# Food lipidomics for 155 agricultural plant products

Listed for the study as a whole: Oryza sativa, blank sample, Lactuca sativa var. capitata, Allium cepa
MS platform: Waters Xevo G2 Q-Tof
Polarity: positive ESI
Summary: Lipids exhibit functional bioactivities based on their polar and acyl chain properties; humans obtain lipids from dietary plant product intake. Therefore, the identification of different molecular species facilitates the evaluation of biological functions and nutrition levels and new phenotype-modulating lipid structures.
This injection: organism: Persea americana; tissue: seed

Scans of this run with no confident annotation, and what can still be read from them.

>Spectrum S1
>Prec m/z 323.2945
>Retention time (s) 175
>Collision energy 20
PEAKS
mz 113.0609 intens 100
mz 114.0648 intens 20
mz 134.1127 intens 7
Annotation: Ion formula probably C21H39O2+. A better scan would help confirm this.

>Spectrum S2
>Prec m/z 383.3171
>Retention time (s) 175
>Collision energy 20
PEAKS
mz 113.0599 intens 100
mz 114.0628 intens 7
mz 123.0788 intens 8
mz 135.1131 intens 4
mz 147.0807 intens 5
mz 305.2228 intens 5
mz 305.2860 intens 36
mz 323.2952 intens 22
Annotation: Ion formula probably C23H43O4+. A better scan would help confirm this.
Annotated peaks: 113.0599 C6H9O2+; 147.0807 C10H11O+; 305.2860 C21H37O+ (C2H6O3 lost); 323.2952 C21H39O2+ (C2H4O2 lost)

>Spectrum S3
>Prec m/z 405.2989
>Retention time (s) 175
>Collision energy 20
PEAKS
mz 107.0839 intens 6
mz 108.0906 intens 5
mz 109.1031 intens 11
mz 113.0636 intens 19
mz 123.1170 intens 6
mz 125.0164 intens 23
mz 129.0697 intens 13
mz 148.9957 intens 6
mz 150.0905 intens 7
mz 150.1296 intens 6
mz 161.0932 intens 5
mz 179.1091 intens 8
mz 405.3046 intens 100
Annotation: By mass alone: 129.0697 C10H9+, 123.1170 C9H15+.

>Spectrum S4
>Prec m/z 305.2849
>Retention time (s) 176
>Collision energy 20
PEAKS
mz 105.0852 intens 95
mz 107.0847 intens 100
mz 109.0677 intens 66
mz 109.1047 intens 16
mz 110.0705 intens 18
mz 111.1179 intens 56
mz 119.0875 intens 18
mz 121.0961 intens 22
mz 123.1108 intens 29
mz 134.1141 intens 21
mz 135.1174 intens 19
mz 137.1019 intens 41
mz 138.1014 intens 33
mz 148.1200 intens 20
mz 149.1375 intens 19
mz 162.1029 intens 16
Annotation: By mass alone: 111.1179 C8H15+.

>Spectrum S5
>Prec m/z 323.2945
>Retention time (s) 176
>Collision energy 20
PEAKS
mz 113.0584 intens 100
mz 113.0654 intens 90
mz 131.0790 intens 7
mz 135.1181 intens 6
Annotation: Ion formula probably C21H39O2+. A better scan would help confirm this.

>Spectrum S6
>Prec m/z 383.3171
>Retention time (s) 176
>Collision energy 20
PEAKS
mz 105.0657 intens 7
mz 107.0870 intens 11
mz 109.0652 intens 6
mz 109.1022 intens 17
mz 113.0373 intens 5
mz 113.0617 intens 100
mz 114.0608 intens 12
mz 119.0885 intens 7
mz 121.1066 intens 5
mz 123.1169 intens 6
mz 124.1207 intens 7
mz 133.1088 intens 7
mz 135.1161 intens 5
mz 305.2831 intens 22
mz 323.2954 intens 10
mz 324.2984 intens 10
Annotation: Ion formula probably C23H43O4+. A better scan would help confirm this. Some main peaks are unassigned, so the spectrum may be mixed.

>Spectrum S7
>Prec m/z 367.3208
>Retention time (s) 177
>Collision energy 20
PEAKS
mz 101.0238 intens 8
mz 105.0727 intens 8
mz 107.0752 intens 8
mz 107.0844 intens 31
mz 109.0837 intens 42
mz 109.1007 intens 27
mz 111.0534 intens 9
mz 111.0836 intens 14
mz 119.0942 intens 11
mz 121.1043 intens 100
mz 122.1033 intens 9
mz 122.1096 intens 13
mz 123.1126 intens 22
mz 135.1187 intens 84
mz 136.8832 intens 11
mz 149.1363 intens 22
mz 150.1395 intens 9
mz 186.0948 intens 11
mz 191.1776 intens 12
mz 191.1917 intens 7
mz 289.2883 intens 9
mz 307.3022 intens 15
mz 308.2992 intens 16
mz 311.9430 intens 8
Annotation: Ion formula probably C23H43O3+. Some main peaks are unassigned, so the spectrum may be mixed.

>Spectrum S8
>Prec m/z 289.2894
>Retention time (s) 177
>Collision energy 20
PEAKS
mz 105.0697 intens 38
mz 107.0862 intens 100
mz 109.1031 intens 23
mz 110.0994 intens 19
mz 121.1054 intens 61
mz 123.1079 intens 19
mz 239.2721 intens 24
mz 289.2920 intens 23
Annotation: Ion formula probably C21H37+.
Annotated peaks: 105.0697 C8H9+; 107.0862 C8H11+; 239.2721 C17H35+ (C4H2 lost); 289.2920 C21H37+ precursor

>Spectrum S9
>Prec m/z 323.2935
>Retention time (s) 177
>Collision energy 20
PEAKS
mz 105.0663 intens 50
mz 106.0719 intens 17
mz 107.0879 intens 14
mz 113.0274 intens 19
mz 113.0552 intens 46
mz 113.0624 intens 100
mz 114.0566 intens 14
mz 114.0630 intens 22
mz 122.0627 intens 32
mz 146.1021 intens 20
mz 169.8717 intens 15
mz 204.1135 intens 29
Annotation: Ion formula probably C21H39O2+. Another ion of the same compound would help confirm this. Some main peaks are unassigned, so the spectrum may be mixed.

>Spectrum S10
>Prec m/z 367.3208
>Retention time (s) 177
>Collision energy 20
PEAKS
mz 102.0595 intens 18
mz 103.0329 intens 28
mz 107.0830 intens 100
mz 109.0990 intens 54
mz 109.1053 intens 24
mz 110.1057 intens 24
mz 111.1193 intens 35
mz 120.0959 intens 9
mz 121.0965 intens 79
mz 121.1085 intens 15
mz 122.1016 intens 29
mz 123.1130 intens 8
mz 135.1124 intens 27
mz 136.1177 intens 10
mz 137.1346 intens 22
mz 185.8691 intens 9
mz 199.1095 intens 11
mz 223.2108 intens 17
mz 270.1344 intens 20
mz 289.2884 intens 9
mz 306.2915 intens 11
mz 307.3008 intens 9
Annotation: Unassigned.

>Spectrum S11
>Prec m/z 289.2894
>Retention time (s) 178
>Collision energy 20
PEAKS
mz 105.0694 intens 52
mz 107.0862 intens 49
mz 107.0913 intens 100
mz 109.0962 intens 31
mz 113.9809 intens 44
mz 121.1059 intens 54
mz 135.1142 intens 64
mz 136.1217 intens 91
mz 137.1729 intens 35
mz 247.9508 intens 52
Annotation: Ion formula probably C21H37+. A better scan would help confirm this. Some main peaks are unassigned, so the spectrum may be mixed.

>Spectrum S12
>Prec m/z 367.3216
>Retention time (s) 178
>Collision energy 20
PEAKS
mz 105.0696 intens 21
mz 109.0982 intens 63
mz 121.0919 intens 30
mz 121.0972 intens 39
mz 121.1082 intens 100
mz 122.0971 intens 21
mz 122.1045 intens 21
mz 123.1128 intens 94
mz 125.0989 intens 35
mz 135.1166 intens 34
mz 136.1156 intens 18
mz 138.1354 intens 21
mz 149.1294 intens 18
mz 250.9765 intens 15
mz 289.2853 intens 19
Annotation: By mass alone: 122.0971 C8H12N+, 105.0696 C8H9+.

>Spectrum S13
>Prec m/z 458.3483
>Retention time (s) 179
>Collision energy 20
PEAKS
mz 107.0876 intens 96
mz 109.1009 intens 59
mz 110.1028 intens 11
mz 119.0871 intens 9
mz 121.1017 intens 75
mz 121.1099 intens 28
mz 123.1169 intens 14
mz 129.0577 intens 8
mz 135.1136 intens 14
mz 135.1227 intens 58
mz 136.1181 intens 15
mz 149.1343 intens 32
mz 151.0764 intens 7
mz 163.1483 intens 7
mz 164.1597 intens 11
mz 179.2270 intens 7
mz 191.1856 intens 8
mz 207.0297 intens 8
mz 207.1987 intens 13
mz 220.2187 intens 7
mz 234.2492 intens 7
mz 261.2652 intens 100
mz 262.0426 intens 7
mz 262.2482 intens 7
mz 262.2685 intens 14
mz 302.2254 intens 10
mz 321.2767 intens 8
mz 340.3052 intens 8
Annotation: By mass alone: 163.1483 C12H19+, 151.0764 C9H11O2+, 123.1169 C9H15+, 109.1009 C8H13+.

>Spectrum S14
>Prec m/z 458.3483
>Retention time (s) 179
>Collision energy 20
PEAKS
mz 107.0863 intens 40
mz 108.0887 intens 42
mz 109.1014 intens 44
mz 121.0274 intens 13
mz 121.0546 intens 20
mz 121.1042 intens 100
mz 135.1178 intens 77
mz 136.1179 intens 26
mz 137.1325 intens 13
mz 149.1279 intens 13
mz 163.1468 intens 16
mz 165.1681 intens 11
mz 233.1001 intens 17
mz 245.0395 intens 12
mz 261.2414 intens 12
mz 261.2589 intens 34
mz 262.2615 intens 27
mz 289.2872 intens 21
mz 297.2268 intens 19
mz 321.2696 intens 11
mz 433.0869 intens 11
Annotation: By mass alone: 149.1279 C6H17N2O2+, 137.1325 C10H17+, 109.1014 C8H13+, 107.0863 C8H11+.

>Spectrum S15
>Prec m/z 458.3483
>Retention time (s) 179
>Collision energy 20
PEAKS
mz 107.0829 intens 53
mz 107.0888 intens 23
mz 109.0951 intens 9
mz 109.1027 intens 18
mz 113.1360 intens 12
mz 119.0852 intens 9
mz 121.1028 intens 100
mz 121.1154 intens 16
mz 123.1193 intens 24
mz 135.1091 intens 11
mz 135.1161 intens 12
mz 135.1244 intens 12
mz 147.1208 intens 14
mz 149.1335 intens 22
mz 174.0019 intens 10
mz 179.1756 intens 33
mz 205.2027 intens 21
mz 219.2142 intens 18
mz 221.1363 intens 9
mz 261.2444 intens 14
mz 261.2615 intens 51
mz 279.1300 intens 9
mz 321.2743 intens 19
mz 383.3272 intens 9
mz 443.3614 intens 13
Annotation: By mass alone: 149.1335 C11H17+, 119.0852 C9H11+.

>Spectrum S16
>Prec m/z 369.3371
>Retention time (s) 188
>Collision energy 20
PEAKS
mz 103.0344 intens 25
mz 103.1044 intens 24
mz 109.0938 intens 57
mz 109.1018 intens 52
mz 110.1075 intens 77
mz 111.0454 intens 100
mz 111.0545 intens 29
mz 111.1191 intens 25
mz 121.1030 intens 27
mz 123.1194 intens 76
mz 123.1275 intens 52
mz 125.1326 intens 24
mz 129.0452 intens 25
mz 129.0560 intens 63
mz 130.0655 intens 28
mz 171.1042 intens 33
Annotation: By mass alone: 130.0655 C9H8N+, 125.1326 C9H17+, 109.1018 C8H13+. Often a marker: 130.0655 (indole methylene); isomers are possible.
